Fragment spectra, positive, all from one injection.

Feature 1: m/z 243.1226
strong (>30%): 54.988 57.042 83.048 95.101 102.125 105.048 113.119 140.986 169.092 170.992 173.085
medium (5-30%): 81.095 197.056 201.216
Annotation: Best ion formula, uncertain: C12H19O5+. Another ion of the same compound would help confirm this. Much of the strong signal is not assigned to this ion. Eluted at 54.1 min.

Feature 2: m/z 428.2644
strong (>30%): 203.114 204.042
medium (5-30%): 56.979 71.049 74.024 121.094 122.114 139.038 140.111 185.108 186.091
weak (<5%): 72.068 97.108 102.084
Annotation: Unassigned. Eluted at 54.1 min.

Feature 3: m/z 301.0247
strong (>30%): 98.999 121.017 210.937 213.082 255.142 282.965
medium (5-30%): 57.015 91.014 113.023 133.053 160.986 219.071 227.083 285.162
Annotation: Not annotated. Eluted at 54.1 min.

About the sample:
Organism: Homo sapiens
Mass spectrometer: Orbitrap Eclipse
Method: MS/MS in quadrupole linear ion trap
Material: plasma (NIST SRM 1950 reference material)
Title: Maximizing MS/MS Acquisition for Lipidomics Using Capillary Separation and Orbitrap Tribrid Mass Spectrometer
